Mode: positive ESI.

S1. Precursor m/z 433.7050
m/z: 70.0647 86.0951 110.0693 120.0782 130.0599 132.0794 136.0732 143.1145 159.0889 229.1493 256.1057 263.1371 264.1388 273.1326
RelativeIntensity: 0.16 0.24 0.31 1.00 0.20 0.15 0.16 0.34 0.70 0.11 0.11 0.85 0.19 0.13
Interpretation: Low-mass fragments fit 132.0794 C9H10N+, 86.0951 C5H12N+, 70.0647 C4H8N+. Commonly read as 86.0951 (leucine or isoleucine immonium), 70.0647 (proline immonium), though other structures fit. No formula scored well. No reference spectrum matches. It comes off at 3.5 min.

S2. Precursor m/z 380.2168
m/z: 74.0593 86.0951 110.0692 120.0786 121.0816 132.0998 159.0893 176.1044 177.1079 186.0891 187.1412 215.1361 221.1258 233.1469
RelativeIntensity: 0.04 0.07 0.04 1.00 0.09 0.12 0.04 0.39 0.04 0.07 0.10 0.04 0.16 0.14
annotation: - [C5H12N+] [C5H8N3+] - - [C6H14NO2+] [C10H11N2+] [C11H14NO+] - [C12H12NO+] [C9H19N2O2+] - [C12H17N2O2+] [C10H21N2O4+]
Interpretation: [M+H]+ of C19H29N3O5; a weak lead is Phe-Leu-Thr, CC(C)CC(NC(=O)C(N)Cc1ccccc1)C(=O)NC(C(=O)O)C(C)O or something close to it. It comes off at 3.4 min.

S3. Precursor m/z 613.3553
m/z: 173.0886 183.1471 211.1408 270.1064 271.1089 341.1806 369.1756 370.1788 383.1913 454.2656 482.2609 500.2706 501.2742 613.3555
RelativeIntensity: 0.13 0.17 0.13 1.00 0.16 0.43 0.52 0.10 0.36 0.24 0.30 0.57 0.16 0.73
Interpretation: No formula scored well. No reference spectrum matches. It comes off at 3.4 min.

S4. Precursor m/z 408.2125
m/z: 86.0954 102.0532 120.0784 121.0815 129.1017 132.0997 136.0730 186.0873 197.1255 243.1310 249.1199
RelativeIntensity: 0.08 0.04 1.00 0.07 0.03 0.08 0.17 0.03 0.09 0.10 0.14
annotation: [C5H12N+] [C4H8NO2+] - - - [C6H14NO2+] - - [C10H17N2O2+] [C11H19N2O4+] [C13H17N2O3+]
Interpretation: Likely formula C20H29N3O6 ([M+H]+, ion C20H30N3O6+). Class: Polypeptides. It comes off at 3.5 min.
Chance of each structure for C20H29N3O6 [M+H]+: Phe-Glu-Leu, CC(C)CC(NC(=O)C(CCC(=O)O)NC(=O)C(N)Cc1ccccc1)C(=O)O 30% | Phe-Glu-Ile, CCC(C)C(NC(=O)C(CCC(=O)O)NC(=O)C(N)Cc1ccccc1)C(=O)O 14% | none of these 56%

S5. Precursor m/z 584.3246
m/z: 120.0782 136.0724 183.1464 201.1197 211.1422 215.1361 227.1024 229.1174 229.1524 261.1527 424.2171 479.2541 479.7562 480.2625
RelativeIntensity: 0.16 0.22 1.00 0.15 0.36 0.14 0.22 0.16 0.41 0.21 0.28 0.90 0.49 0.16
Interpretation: No formula scored well. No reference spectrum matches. It comes off at 3.5 min.

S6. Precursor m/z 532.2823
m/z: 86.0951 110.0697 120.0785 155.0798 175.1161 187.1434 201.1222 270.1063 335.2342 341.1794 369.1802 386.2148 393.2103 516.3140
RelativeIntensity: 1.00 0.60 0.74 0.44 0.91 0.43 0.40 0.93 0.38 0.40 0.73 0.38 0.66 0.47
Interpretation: Low-mass fragments fit 86.0951 C5H12N+. Commonly read as 86.0951 (leucine or isoleucine immonium), though other structures fit. No formula scored well. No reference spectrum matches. It comes off at 3.6 min.

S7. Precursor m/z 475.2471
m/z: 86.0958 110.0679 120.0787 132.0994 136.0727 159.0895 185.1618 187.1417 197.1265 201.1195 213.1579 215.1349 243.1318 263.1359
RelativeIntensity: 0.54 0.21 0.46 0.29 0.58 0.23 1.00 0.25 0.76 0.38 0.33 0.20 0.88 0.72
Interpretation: Low-mass fragments fit 159.0895 C10H11N2+, 86.0958 C5H12N+. Commonly read as 159.0895 (tryptophan immonium), 86.0958 (leucine or isoleucine immonium), though other structures fit. No formula scored well. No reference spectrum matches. It comes off at 3.3 min.

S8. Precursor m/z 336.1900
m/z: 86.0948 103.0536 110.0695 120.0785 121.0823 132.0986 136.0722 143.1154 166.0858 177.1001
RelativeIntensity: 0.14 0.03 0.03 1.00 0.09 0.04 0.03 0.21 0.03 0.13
annotation: [C5H12N+] - - - - - - [C7H15N2O+] - [C10H13N2O+]
Interpretation: [M+H]+ of C17H25N3O4; a weak lead is Gly-Leu-Phe, CC(C)CC(NC(=O)CN)C(=O)NC(Cc1ccccc1)C(=O)O or something close to it. It comes off at 3.4 min.
Chance of each structure for C17H25N3O4 [M+H]+: Gly-Leu-Phe, CC(C)CC(NC(=O)CN)C(=O)NC(Cc1ccccc1)C(=O)O 20% | Leu-Gly-Phe, CC(C)CC(N)C(=O)NCC(=O)NC(Cc1ccccc1)C(=O)O 6% | Gly-Ile-Phe, CCC(C)C(NC(=O)CN)C(=O)NC(Cc1ccccc1)C(=O)O 6% | Gly-Phe-Leu, CC(C)CC(NC(=O)C(Cc1ccccc1)NC(=O)CN)C(=O)O 3% | none of these 65%

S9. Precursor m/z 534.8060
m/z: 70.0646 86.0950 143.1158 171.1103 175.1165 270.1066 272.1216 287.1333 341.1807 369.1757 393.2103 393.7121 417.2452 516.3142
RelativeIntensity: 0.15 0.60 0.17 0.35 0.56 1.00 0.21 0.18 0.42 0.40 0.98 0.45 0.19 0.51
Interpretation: Low-mass fragments fit 86.0950 C5H12N+, 70.0646 C4H8N+. Commonly read as 86.0950 (leucine or isoleucine immonium), 70.0646 (proline immonium), though other structures fit. No formula scored well. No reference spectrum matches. It comes off at 3.5 min.

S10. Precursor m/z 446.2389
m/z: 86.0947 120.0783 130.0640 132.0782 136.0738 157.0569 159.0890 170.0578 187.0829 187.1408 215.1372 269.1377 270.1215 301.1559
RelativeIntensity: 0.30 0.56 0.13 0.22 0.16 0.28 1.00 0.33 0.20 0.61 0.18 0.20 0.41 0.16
annotation: [C5H12N+] - [C9H8N+] [C9H10N+] - - [C10H11N2+] [C11H8NO+] - - [C10H19N2O3+] [C15H17N4O+] [C15H16N3O2+] -
Interpretation: [M+H]+ of C22H31N5O5; a weak lead is CCC(C)C(NC(=O)C(N)CCC(N)=O)C(=O)NC(Cc1c[nH]c2ccccc12)C(=O)O or something close to it. It comes off at 3.5 min.

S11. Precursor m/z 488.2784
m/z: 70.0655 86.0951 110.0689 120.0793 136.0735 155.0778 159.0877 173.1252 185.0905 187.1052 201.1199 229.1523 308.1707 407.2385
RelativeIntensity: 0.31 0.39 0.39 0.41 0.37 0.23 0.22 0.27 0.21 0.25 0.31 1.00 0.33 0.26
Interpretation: Low-mass fragments fit 86.0951 C5H12N+, 70.0655 C4H8N+. Commonly read as 86.0951 (leucine or isoleucine immonium), 70.0655 (proline immonium), though other structures fit. No formula scored well. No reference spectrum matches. It comes off at 3.4 min.

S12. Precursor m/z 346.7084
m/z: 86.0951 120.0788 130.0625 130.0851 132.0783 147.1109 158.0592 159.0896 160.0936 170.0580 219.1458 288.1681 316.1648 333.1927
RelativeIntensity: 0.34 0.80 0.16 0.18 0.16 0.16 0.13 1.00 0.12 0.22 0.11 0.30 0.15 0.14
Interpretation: Low-mass fragments fit 86.0951 C5H12N+. Commonly read as 86.0951 (leucine or isoleucine immonium), though other structures fit. No formula scored well. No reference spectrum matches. It comes off at 3.6 min.

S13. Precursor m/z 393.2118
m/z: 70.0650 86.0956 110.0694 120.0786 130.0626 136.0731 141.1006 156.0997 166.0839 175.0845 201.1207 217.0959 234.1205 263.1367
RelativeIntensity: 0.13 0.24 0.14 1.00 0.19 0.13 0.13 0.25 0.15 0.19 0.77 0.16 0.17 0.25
annotation: [C4H8N+] [C5H12N+] [C5H8N3+] - [C9H8N+] - [C7H13N2O+] [C8H14NO2+] [C9H12NO2+] [C10H11N2O+] [C9H17N2O3+] [C12H13N2O2+] [C12H16N3O2+] [C14H19N2O3+]
Interpretation: Likely formula C19H28N4O5 ([M+H]+, ion C19H29N4O5+). It comes off at 3.3 min.
Chance of each structure for C19H28N4O5 [M+H]+: Asn-Phe-Leu, CC(C)CC(NC(=O)C(Cc1ccccc1)NC(=O)C(N)CC(N)=O)C(=O)O 30% | Asn-Phe-Ile, CCC(C)C(NC(=O)C(Cc1ccccc1)NC(=O)C(N)CC(N)=O)C(=O)O 9% | none of these 61%

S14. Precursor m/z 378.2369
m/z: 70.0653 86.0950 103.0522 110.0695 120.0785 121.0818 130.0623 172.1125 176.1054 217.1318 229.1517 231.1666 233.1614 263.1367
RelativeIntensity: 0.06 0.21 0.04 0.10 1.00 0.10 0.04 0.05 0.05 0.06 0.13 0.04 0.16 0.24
annotation: [C4H8N+] [C5H12N+] - [C5H8N3+] - - - - [C11H14NO+] [C13H17N2O+] [C11H21N2O3+] - [C14H21N2O+] [C14H19N2O3+]
Interpretation: Likely formula C20H31N3O4 ([M+H]+, ion C20H32N3O4+). It comes off at 3.5 min.
Chance of each structure for C20H31N3O4 [M+H]+: Phe-Val-Ile, CCC(C)C(NC(=O)C(NC(=O)C(N)Cc1ccccc1)C(C)C)C(=O)O 5% | Phe-Leu-Val, CC(C)CC(NC(=O)C(N)Cc1ccccc1)C(=O)NC(C(=O)O)C(C)C 5% | Phe-Ile-Val, CCC(C)C(NC(=O)C(N)Cc1ccccc1)C(=O)NC(C(=O)O)C(C)C 4% | none of these 86%

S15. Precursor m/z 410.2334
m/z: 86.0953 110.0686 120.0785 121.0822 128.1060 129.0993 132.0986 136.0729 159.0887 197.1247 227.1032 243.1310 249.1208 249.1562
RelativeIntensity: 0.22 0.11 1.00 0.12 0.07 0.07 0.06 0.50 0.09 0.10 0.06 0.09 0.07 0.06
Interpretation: Low-mass fragments fit 86.0953 C5H12N+. Commonly read as 86.0953 (leucine or isoleucine immonium), though other structures fit. No formula scored well. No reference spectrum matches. It comes off at 3.5 min.

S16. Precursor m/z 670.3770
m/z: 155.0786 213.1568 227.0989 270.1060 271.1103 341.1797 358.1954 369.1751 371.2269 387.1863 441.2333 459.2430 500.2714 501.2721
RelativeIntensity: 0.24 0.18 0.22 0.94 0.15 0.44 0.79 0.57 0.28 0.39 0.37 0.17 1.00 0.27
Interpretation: No formula scored well. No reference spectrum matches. It comes off at 3.5 min.

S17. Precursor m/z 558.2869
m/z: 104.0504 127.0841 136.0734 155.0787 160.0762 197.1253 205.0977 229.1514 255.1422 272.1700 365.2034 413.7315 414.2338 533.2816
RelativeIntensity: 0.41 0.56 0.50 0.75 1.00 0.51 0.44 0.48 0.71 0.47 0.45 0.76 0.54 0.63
annotation: - [C6H11N2O+] - [C7H11N2O2+] - - - - - - - - - -
Interpretation: Likely formula C26H41N5O7 ([M+Na]+, ion C26H41N5NaO7+). Class: Polypeptides. This ion alone may not settle the call. It comes off at 3.4 min.

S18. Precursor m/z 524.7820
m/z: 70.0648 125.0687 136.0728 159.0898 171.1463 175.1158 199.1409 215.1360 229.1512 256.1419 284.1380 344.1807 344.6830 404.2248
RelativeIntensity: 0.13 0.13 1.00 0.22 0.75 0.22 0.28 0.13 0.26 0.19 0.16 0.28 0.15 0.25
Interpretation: Low-mass fragments fit 70.0648 C4H8N+. No formula scored well. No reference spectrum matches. It comes off at 3.4 min.

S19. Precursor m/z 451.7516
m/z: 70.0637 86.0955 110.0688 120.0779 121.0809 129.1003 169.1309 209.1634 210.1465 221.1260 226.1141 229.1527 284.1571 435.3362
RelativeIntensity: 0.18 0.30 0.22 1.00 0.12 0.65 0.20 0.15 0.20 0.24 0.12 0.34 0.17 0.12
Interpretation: Low-mass fragments fit 86.0955 C5H12N+, 70.0637 C4H8N+. Commonly read as 86.0955 (leucine or isoleucine immonium), 70.0637 (proline immonium), though other structures fit. No formula scored well. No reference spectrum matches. It comes off at 3.3 min.

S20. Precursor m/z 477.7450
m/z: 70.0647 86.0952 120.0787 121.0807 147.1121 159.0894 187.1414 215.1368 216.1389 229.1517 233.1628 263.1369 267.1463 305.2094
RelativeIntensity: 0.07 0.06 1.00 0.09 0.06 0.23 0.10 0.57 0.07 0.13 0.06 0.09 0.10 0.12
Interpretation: Low-mass fragments fit 159.0894 C10H11N2+, 86.0952 C5H12N+, 70.0647 C4H8N+. Commonly read as 159.0894 (tryptophan immonium), though other structures fit. No formula scored well. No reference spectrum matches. It comes off at 3.6 min.

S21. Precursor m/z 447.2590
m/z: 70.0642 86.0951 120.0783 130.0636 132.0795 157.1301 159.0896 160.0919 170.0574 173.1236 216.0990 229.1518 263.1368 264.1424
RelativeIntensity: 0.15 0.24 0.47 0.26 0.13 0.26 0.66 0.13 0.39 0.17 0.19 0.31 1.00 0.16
annotation: [C4H8N+] [C5H12N+] - [C9H8N+] [C9H10N+] - [C10H11N2+] - [C11H8NO+] - [C13H14NO2+] [C11H21N2O3+] [C14H19N2O3+] -
Interpretation: Tentative composition C23H35N4O5+. It comes off at 3.6 min.

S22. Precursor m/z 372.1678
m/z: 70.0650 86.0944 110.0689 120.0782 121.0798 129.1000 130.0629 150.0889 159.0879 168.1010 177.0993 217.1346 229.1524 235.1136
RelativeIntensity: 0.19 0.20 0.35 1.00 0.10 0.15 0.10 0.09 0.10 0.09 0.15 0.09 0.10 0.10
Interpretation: Low-mass fragments fit 86.0944 C5H12N+, 70.0650 C4H8N+. Commonly read as 86.0944 (leucine or isoleucine immonium), 70.0650 (proline immonium), though other structures fit. No formula scored well. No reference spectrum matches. It comes off at 3.4 min.

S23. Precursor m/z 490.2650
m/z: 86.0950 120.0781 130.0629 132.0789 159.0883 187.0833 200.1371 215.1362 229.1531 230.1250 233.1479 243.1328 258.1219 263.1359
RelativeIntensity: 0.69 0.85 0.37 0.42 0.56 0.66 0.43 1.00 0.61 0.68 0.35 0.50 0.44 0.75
annotation: [C5H12N+] - [C9H8N+] [C9H10N+] - - [C9H18N3O2+] [C10H19N2O3+] [C11H21N2O3+] [C13H16N3O+] [C10H21N2O4+] [C11H19N2O4+] [C14H16N3O2+] [C14H19N2O3+]
Interpretation: Tentative composition C24H36N5O6+. A better scan would help confirm this. It comes off at 3.6 min.

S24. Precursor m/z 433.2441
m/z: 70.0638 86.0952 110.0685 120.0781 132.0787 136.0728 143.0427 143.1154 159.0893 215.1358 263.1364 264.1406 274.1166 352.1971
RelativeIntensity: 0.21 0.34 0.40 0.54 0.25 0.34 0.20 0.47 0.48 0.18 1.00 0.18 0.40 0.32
annotation: [C4H8N+] [C5H12N+] - - [C9H10N+] - [C5H7N2O3+] [C7H15N2O+] [C10H11N2+] [C10H19N2O3+] [C14H19N2O3+] - [C14H16N3O3+] [C21H26N3O2+]
Interpretation: Tentative composition C22H33N4O5+. It comes off at 3.6 min.

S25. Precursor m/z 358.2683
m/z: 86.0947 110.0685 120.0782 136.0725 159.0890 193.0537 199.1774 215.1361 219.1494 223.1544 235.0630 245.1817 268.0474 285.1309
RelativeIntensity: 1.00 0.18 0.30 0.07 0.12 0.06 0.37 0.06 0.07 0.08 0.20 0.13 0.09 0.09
annotation: [C5H12N+] - - - [C10H11N2+] - [C11H23N2O+] [C10H19N2O3+] - - - [C12H25N2O3+] - -
Interpretation: [M+H]+ of C18H35N3O4; a weak lead is Leu-Leu-Ile, CCC(C)C(NC(=O)C(CC(C)C)NC(=O)C(N)CC(C)C)C(=O)O or something close to it. It comes off at 3.5 min.
Chance of each structure for C18H35N3O4 [M+H]+: Leu-leu-leu, CC(C)CC(N)C(=O)NC(CC(C)C)C(=O)NC(CC(C)C)C(=O)O 13% | Leu-Leu-Ile, CCC(C)C(NC(=O)C(CC(C)C)NC(=O)C(N)CC(C)C)C(=O)O 4% | Ile-Ile-Ile, CCC(C)C(N)C(=O)NC(C(=O)NC(C(=O)O)C(C)CC)C(C)CC 3% | none of these 80%

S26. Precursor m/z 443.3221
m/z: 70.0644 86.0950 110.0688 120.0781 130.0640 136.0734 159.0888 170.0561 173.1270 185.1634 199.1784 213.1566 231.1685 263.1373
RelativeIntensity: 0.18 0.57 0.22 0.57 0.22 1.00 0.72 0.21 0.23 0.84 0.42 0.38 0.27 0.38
annotation: [C4H8N+] [C5H12N+] [C5H8N3+] - [C9H8N+] - [C10H11N2+] - [C8H17N2O2+] [C10H21N2O+] [C11H23N2O+] [C11H21N2O2+] [C11H23N2O3+] -
Interpretation: Likely formula C22H42N4O5 ([M+H]+, ion C22H43N4O5+). Class: Polypeptides. It comes off at 3.6 min.

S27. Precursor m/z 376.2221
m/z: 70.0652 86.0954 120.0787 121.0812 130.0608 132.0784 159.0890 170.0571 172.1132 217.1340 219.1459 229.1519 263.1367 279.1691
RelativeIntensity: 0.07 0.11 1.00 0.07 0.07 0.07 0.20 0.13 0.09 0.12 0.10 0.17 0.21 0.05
annotation: [C4H8N+] [C5H12N+] - - - [C9H10N+] [C10H11N2+] [C11H8NO+] - - [C13H19N2O+] [C11H21N2O3+] [C14H19N2O3+] -
Interpretation: Likely formula C20H29N3O4 ([M+H]+, ion C20H30N3O4+). It comes off at 3.5 min.

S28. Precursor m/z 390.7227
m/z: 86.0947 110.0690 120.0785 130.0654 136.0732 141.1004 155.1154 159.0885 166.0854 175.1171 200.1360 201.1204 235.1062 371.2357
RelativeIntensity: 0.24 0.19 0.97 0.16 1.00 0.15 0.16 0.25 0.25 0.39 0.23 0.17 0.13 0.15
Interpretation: Low-mass fragments fit 86.0947 C5H12N+. Commonly read as 86.0947 (leucine or isoleucine immonium), though other structures fit. No formula scored well. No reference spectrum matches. It comes off at 3.4 min.

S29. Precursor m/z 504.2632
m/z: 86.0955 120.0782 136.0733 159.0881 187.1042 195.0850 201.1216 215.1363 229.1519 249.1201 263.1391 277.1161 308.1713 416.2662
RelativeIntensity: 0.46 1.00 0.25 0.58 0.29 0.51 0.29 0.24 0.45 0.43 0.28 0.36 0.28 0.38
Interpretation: Low-mass fragments fit 86.0955 C5H12N+. Commonly read as 86.0955 (leucine or isoleucine immonium), though other structures fit. No formula scored well. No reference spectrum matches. It comes off at 3.6 min.

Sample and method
Source: Mus musculus
Acquired on: impact
Preparation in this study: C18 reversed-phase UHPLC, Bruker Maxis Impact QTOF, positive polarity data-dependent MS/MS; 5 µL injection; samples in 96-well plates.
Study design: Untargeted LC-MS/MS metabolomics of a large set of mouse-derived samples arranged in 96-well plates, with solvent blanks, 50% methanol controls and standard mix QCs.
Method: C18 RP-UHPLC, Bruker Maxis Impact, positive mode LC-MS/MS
